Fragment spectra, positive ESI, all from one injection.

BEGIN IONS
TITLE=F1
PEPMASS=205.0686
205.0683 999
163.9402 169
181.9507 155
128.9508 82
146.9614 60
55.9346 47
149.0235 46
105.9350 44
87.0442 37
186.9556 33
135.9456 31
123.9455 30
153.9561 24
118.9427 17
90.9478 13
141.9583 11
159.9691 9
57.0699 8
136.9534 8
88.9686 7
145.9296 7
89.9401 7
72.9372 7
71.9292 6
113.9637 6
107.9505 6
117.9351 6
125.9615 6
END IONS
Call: Composition C6H14NaO6+; not identified further. This ion alone may not settle the call. Retention time: 0.8 min.

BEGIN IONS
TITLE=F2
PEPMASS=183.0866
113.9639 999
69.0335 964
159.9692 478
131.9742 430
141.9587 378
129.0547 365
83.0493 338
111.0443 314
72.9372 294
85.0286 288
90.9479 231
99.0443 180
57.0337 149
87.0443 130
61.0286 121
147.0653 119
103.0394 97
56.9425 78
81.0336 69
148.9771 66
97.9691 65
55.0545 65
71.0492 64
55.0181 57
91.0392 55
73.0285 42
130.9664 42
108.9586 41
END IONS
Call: Composition C6H15O6+; not identified further. Confidence 1.00. Retention time: 0.8 min.
Peak formulas, by exact mass: 55.0181 C3H3O+; 55.0545 C4H7+; 57.0337 C3H5O+; 61.0286 C2H5O2+; 69.0335 C4H5O+; 71.0492 C4H7O+; 73.0285 C3H5O2+; 81.0336 C5H5O+; 83.0493 C5H7O+; 85.0286 C4H5O2+; 87.0443 C4H7O2+; 91.0392 C3H7O3+; 99.0443 C5H7O2+; 103.0394 C4H7O3+; 111.0443 C6H7O2+; 129.0547 C6H9O3+; 147.0653 C6H11O4+

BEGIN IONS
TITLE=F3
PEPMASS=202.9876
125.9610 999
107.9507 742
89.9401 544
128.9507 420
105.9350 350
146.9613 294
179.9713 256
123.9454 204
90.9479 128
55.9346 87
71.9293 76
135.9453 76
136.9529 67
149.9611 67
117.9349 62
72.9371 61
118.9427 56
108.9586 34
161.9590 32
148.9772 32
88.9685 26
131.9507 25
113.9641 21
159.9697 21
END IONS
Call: Reads as inorganic or metal-containing ion. Confidence 0.80. Retention time: 0.9 min.

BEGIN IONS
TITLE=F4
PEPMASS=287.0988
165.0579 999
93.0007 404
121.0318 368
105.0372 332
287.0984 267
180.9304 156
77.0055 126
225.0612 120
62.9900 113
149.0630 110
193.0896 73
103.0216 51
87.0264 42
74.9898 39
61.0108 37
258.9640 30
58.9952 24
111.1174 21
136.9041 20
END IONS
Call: Tentative formulas, best first: C10H23O5S2+ (85% of fragment height). Top candidate: [M+H]+ of C10H22O5S2. If C10H23O5S2+: fragments: 225.0612 C8H17O3S2+, 193.0896 C8H17O3S+, 165.0579 C6H13O3S+, 149.0630 C6H13O2S+, 121.0318 C4H9O2S+, 105.0372 C4H9OS+, 103.0216 C4H7OS+, 93.0007 C2H5O2S+, 87.0264 C4H7S+, 77.0055 C2H5OS+, 62.9900 CH3OS+. Retention time: 0.9 min.

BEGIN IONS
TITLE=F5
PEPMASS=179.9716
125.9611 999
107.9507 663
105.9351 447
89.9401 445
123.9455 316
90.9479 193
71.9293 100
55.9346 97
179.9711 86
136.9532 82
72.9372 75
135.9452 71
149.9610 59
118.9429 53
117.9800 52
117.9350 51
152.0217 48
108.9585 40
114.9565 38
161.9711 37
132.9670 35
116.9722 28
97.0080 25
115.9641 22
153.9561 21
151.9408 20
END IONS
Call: Reads as inorganic or metal-containing ion. Confidence 0.80. Retention time: 1.0 min.

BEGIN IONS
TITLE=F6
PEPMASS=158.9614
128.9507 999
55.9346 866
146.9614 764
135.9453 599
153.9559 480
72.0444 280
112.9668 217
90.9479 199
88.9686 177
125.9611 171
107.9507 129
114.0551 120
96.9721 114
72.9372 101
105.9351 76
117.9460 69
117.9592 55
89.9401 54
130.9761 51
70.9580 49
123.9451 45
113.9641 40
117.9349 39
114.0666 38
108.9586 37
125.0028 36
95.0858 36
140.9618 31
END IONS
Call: Reads as inorganic or metal-containing ion. Confidence 0.80. Retention time: 1.0 min.

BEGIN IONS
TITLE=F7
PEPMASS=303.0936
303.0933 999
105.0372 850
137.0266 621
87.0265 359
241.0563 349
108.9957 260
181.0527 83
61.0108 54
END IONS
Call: Tentative formulas, best first: C12H20N2O3PS+ (100% of fragment height). Top candidate: [M+H]+ of C12H19N2O3PS. If C12H20N2O3PS+: fragments: 87.0265 C4H7S+, 61.0108 C2H5S+. Retention time: 1.0 min.

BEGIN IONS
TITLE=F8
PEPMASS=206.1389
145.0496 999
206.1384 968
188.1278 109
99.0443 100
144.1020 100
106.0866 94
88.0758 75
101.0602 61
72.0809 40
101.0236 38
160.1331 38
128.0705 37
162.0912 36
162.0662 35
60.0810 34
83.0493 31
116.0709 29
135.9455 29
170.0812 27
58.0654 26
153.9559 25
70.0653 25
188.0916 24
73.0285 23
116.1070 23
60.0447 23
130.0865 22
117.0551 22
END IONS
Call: Tentative composition C9H20NO4+. Retention time: 1.1 min.

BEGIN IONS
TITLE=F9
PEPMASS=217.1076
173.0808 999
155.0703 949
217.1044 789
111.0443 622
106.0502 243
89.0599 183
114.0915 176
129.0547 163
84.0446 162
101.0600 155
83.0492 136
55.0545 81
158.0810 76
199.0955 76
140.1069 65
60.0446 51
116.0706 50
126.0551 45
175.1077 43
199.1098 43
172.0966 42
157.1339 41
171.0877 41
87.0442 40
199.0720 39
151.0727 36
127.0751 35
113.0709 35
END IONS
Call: Low-mass fragments fit 155.0703 C8H11O3+, 129.0547 C6H9O3+, 114.0915 C6H12NO+, 111.0443 C6H7O2+, 101.0600 C5H9O2+, 89.0599 C4H9O2+, 84.0446 C4H6NO+, 83.0492 C5H7O+, 60.0446 C2H6NO+, 55.0545 C4H7+. Often a marker: 89.0599 (polyethylene glycol unit), 84.0446 (glutamate or glutamine fragment); isomers are possible. Retention time: 1.1 min.

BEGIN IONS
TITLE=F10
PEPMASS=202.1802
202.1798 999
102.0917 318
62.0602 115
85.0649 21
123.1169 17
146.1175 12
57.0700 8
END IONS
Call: [M+H]+ of C11H23NO2, probably 4-Hydroxy-1-(2-hydroxyethyl)-2,2,6,6-tetramethylpiperidine, CC1(C)CC(O)CC(C)(C)N1CCO. Confidence 0.78. Retention time: 1.1 min.
Peak formulas, by exact mass: 62.0602 C2H8NO+; 85.0649 C5H9O+; 102.0917 C5H12NO+; 123.1169 C9H15+; 202.1798 C11H24NO2+ (precursor)
Possible structures for C11H23NO2 [M+H]+ (probability): 4-Hydroxy-1-(2-hydroxyethyl)-2,2,6,6-tetramethylpiperidine, CC1(C)CC(O)CC(C)(C)N1CCO 78%; 1-(2-hydroxyethyl)-2,2,5,6-tetramethylpiperidin-4-ol, CC1C(O)CC(C)(C)N(CCO)C1C 4%; 1-(2-hydroxyethyl)-2,2,5,5-tetramethylpiperidin-4-ol, CC1(C)CN(CCO)C(C)(C)CC1O 4%; other 14%

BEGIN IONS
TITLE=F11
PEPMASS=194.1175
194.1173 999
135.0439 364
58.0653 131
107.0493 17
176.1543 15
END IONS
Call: Tentatively (4-carboxyphenyl)methyl-trimethylazanium, C[N+](C)(C)Cc1ccc(C(=O)O)cc1 or a related isomer (C11H16NO2, [M]+). Confidence 0.52. Retention time: 1.1 min.
Peak formulas, by exact mass: 58.0653 C3H8N+; 107.0493 C7H7O+; 135.0439 C8H7O2+; 194.1173 C11H16NO2+ (precursor)
Possible structures for C11H16NO2 [M]+ (probability): (4-carboxyphenyl)methyl-trimethylazanium, C[N+](C)(C)Cc1ccc(C(=O)O)cc1 35%; (3-carboxyphenyl)methyl-trimethylazanium, C[N+](C)(C)Cc1cccc(C(=O)O)c1 6%; other 59%

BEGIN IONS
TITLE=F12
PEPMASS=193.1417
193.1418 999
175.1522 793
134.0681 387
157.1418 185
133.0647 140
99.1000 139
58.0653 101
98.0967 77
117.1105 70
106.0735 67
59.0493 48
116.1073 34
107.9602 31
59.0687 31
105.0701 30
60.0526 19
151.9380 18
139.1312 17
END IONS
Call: Composition C12H18NO+; not identified further. What was isolated is the M+1 isotope of that ion. Retention time: 1.1 min.

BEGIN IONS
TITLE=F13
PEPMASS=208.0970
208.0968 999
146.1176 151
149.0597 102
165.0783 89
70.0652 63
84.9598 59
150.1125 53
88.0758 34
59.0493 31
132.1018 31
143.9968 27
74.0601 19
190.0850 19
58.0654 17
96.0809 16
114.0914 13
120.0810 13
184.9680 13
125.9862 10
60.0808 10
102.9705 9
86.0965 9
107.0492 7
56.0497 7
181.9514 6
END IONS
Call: C11H14NO3+; most likely C11H13NO3 as [M+H]+. No structure assigned. Confidence 0.77. Retention time: 1.1 min.
Peak formulas, by exact mass: 56.0497 C3H6N+; 58.0654 C3H8N+; 59.0493 C3H7O+; 60.0808 C3H10N+; 70.0652 C4H8N+; 74.0601 C3H8NO+; 88.0758 C4H10NO+; 96.0809 C6H10N+; 107.0492 C7H7O+; 120.0810 C8H10N+; 149.0597 C9H9O2+; 165.0783 C9H11NO2+•; 208.0968 C11H14NO3+ (precursor)

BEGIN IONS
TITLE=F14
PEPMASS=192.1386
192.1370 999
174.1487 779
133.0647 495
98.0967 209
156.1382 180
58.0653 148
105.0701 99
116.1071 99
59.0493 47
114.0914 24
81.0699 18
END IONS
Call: Composition C12H18NO+; not identified further. A better scan would help confirm this. Confidence 0.98. Retention time: 1.2 min.
Peak formulas, by exact mass: 58.0653 C3H8N+; 59.0493 C3H7O+; 98.0967 C6H12N+; 105.0701 C8H9+; 116.1071 C6H14NO+; 133.0647 C9H9O+; 192.1370 C12H18NO+ (precursor)
Possible structures for C12H18NO [M]+ (probability): (4-acetylphenyl)methyl-trimethylazanium, CC(=O)c1ccc(C[N+](C)(C)C)cc1 42%; trimethyl-(2-oxo-3-phenylpropyl)azanium, C[N+](C)(C)CC(=O)Cc1ccccc1 5%; trimethyl-(2-oxo-1-phenylpropyl)azanium, CC(=O)C(c1ccccc1)[N+](C)(C)C 5%; other 48%

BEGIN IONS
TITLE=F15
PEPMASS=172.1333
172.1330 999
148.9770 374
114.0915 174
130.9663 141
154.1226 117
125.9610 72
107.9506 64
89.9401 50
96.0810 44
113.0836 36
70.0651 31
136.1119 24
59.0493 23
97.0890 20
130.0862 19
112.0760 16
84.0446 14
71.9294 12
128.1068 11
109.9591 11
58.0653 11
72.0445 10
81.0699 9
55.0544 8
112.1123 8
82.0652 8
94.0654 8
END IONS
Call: Composition C9H18NO2+; not identified further. Retention time: 1.2 min.

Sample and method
Species named by the depositors: Cyanobacteria
Instrument: Q Exactive
Study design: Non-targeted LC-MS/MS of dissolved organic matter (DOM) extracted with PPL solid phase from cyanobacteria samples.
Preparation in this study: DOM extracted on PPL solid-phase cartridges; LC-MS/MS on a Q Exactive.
Extract: PPL solid phase extraction
Material: dissolved organic matter PPL extract
Title: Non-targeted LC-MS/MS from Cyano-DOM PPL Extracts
